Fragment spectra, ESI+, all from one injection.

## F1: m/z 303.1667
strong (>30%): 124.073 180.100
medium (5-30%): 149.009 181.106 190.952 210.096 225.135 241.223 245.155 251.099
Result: Ranked ion formulas (unconfirmed): C12H23N4O5+, score 0.18. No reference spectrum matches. RT 4.7 min.

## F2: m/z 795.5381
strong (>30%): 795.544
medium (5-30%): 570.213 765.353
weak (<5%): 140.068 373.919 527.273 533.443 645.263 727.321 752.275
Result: Tentative composition C39H80NaO14+. This ion alone may not settle the call. RT 5.7 min.

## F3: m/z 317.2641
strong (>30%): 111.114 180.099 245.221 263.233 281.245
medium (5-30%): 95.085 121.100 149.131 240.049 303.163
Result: Neutral losses: 2 H2O to 281.245, 3 H2O to 263.233. No formula scored well. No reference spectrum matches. RT 4.7 min.

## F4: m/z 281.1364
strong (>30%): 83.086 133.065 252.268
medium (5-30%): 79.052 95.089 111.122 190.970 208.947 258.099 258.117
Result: Tentative composition C15H21O5+. A better scan would help confirm this. Much of the strong signal is not assigned to this ion. RT 5.5 min.

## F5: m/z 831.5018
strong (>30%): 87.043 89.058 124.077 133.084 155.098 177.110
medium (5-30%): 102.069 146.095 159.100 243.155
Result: Fragments with one fitting formula: 124.077 C7H10NO+, 87.043 C4H7O2+. No formula scored well. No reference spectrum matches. RT 4.3 min.

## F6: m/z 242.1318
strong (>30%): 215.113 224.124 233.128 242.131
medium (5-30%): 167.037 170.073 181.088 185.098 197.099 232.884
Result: No formula scored well. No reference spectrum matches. RT 4.6 min.

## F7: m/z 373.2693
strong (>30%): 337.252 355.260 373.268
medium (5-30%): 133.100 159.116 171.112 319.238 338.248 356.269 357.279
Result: Tentatively Lipoxamycin, CC(C)CCCC(=O)CCCCCCC(=O)CCN(O)C(=O)C(N)CO (C19H36N2O5, [M+H]+). Estimated probability 0.68. RT 5.3 min.
Peaks:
- 373.268 C19H37N2O5+ (precursor)
- 355.260 C19H35N2O4+ (H2O lost)
- 319.238 C19H31N2O2+ (3 H2O lost)
- 171.112 C8H15N2O2+
- 159.116 C12H15+
- 133.100 C10H13+
Possible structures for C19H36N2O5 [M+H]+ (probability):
- Lipoxamycin, CC(C)CCCC(=O)CCCCCCC(=O)CCN(O)C(=O)C(N)CO, p=68%
- other, p=32%

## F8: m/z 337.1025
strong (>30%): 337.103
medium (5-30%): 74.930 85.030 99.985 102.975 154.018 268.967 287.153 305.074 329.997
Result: Tentative composition C18H18NaO5+. This ion alone may not settle the call. RT 5.6 min.

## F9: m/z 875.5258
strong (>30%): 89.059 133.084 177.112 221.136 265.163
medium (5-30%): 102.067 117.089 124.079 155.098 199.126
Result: Fragments with one fitting formula: 89.059 C4H9O2+. No formula scored well. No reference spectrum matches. RT 4.3 min.

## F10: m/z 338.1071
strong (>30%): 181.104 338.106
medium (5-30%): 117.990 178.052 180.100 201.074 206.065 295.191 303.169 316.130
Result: Neutral losses: C5H8O4 to 206.065. No formula scored well. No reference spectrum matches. RT 4.8 min.

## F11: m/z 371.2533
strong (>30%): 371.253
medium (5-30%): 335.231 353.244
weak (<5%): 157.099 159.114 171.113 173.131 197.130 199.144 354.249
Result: Tentative composition C22H36NaO3+. A better scan would help confirm this. Estimated probability 0.74. RT 4.5 min.
Peaks:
- 371.253 C22H36NaO3+ (precursor)
- 353.244 C22H34NaO2+ (H2O lost)

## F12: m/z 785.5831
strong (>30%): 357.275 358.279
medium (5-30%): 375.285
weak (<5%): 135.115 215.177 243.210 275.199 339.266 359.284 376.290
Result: Tentative composition C48H79O8+. What was isolated is the M+2 isotope of that ion. RT 5.2 min.

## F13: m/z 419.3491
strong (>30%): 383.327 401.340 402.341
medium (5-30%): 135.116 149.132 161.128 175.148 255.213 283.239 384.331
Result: Ion formula C27H47O3+; adduct and structure open. A better scan would help confirm this. RT 5.2 min.

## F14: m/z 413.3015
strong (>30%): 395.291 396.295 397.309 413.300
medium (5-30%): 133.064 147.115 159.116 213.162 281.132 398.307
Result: Tentative composition C22H41N2O5+. Estimated probability 0.57. RT 5.4 min.
Peaks:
- 413.300 C22H41N2O5+ (precursor)
- 395.291 C22H39N2O4+ (H2O lost)
- 159.116 C12H15+
- 133.064 C9H9O+

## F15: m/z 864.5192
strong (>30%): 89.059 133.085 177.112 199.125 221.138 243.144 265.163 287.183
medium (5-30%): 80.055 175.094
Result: Fragments with one fitting formula: 89.059 C4H9O2+. No formula scored well. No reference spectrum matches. RT 4.3 min.

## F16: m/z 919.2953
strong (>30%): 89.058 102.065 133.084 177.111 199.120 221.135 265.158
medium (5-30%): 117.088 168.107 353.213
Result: Fragments with one fitting formula: 102.065 C3H8N3O+. No formula scored well. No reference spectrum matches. RT 4.3 min.

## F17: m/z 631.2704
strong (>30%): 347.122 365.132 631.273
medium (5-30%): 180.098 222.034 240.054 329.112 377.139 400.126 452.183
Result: Ranked ion formulas (unconfirmed): C28H43N2O14+, score 0.08. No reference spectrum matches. RT 4.7 min.

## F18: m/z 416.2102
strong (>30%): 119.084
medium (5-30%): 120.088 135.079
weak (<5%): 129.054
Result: Tentative composition C23H30NO6+. A better scan would help confirm this. Much of the strong signal is not assigned to this ion. RT 5.1 min.

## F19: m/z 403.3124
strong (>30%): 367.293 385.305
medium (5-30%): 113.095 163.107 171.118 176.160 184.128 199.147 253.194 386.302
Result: Neutral losses: 2 H2O to 367.293. Fragments with one fitting formula: 163.107 C6H15N2O3+. No formula scored well. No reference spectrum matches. RT 4.5 min.

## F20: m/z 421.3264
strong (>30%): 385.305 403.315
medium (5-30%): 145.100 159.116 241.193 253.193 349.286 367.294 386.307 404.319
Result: Tentative composition C21H45N2O6+. This ion alone may not settle the call. Estimated probability 0.58. RT 4.5 min.
Peaks:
- 403.315 C21H43N2O5+ (H2O lost)
- 385.305 C21H41N2O4+ (2 H2O lost)
- 367.294 C21H39N2O3+ (3 H2O lost)
- 349.286 C21H37N2O2+ (H8O4 lost)
- 159.116 C12H15+

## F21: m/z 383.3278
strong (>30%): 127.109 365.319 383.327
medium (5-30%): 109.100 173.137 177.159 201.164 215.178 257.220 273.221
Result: Neutral losses: H2O to 365.319. No formula scored well. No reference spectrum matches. RT 5.3 min.

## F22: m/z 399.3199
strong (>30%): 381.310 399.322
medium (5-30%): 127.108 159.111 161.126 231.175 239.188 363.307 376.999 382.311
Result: Neutral losses: H2O to 381.310. Ranked ion formulas (unconfirmed): C22H43N2O4+, score 0.67. The first would be C22H42N2O4 as [M+H]+. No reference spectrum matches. RT 4.6 min.

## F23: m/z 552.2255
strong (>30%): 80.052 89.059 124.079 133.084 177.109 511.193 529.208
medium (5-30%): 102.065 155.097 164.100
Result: Fragments with one fitting formula: 89.059 C4H9O2+. No formula scored well. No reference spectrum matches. RT 4.4 min.

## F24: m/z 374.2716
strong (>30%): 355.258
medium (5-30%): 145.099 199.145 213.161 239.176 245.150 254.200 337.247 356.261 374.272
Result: Tentative composition C23H36NO3+. A better scan would help confirm this. Much of the strong signal is not assigned to this ion. RT 4.5 min.

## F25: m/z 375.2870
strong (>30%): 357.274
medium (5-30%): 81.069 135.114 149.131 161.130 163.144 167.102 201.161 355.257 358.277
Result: Ion formula C24H39O3+; adduct and structure open. A better scan would help confirm this. Much of the strong signal is not assigned to this ion. RT 5.2 min.

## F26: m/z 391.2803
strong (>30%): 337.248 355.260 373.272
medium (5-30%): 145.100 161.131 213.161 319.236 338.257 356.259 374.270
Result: Neutral losses: 2 H2O to 355.260, 3 H2O to 337.248. Ranked ion formulas (unconfirmed): C19H39N2O6+, score 0.62. The first would be C19H38N2O6 as [M+H]+. If C19H39N2O6+: fragment formulas: 373.272 C19H37N2O5+, 355.260 C19H35N2O4+, 337.248 C19H33N2O3+, 213.161 C11H21N2O2+, 161.131 C12H17+, 145.100 C11H13+. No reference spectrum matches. RT 4.9 min.

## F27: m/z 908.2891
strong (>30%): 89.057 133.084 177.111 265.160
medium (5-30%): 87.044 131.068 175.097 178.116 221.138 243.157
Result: Fragments with one fitting formula: 87.044 C4H7O2+. No formula scored well. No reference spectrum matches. RT 4.3 min.

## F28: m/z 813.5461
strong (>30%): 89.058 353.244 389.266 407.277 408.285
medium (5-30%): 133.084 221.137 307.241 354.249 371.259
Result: Ion formula C48H77O10+; adduct and structure open. A better scan would help confirm this. Estimated probability 0.97. RT 4.3 min.
Peaks:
- 389.266 C24H37O4+
- 371.259 C24H35O3+
- 307.241 C23H31+

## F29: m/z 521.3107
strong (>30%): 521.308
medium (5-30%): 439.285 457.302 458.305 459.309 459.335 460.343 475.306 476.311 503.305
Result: Tentative composition C29H45O8+. A better scan would help confirm this. RT 5.3 min.

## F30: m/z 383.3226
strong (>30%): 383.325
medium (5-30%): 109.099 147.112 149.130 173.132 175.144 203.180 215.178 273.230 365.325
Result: Fragments with one fitting formula: 147.112 C6H15N2O2+. No formula scored well. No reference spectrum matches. RT 5.3 min.

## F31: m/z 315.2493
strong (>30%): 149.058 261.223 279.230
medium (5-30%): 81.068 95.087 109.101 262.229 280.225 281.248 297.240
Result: Neutral losses: H2O to 297.240, 2 H2O to 279.230. No formula scored well. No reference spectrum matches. RT 4.9 min.

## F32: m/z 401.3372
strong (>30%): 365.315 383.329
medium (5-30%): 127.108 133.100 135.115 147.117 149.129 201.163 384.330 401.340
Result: Tentative composition C22H45N2O4+. A better scan would help confirm this. Estimated probability 0.77. RT 5.3 min.
Peaks:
- 401.340 C22H45N2O4+ (precursor)
- 383.329 C22H43N2O3+ (H2O lost)
- 365.315 C22H41N2O2+ (2 H2O lost)
- 201.163 C15H21+
- 149.129 C6H17N2O2+
- 147.117 C11H15+
- 133.100 C10H13+

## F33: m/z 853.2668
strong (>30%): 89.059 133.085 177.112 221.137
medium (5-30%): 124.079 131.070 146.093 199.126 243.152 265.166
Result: Fragments with one fitting formula: 89.059 C4H9O2+. No formula scored well. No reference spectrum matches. RT 4.3 min.

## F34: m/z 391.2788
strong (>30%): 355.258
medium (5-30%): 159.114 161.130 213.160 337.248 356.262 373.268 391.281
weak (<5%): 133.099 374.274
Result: Neutral losses: H2O to 373.268, 2 H2O to 355.258. Ranked ion formulas (unconfirmed): C19H39N2O6+, score 0.30. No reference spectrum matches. RT 4.5 min.

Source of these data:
Organism or sample type: Homo sapiens
MS platform: impact
Run details: time: day 2; extract: ethanol-water (9:1); material: feces; method: C18 reverse phase, ESI positive, Maxis Impact HD; clinical group: healthy
Project: Malawi Legume Study
Tags: Stool, metabolomics
